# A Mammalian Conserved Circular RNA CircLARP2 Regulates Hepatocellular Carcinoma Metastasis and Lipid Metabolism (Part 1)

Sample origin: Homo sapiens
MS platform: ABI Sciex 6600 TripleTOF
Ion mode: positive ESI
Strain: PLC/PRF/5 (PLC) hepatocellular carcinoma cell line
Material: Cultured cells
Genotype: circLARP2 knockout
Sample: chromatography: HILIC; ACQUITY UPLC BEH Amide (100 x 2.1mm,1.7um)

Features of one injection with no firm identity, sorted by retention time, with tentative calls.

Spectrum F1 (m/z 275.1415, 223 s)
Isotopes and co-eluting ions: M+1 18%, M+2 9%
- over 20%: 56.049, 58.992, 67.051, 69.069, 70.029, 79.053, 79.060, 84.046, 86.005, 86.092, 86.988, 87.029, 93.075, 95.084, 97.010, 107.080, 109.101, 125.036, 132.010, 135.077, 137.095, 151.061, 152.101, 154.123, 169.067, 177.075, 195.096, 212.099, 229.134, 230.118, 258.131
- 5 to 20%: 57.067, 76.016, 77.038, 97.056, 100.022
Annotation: Ion C12H23N2O3S+, likely [M+H]+ of C12H22N2O3S; structure open. Class: Carboxylic acids and derivatives. A better scan would help confirm this.
Peaks:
m/z 56.049 C3H6N+
m/z 69.069 C5H9+
m/z 70.029 C3H4NO+
m/z 77.038 C6H5+
m/z 79.053 C6H7+
m/z 84.046 C4H6NO+
m/z 86.005 C3H4NS+
m/z 97.010 C5H5S+
m/z 100.022 C4H6NS+
m/z 107.080 C3H11N2O2+
m/z 109.101 C8H13+
m/z 132.010 C4H6NO2S+
m/z 135.077 C4H11N2O3+
m/z 137.095 C9H13O+
m/z 154.123 C9H16NO+
m/z 169.067 C9H13OS+
m/z 177.075 C11H13S+ loss of CH10N2O3
m/z 195.096 C10H15N2S+ loss of C2H8O3
Candidates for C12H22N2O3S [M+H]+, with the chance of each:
NC(=O)CCCCCCCC1NC(C(=O)O)CS1 (in silico) 0.11
other 0.89

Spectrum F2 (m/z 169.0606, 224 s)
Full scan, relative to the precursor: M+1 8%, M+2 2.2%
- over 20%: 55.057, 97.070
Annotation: Tentative composition C7H9N2O3+. May be an in-source fragment.

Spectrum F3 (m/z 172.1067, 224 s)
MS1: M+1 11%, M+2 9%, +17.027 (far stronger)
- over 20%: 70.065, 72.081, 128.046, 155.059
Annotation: Tentative composition C7H14N3O2+. This ion alone may not settle the call.
Peaks:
m/z 70.065 C4H8N+
m/z 72.081 C4H10N+
m/z 128.046 C4H6N3O2+ loss of C3H8
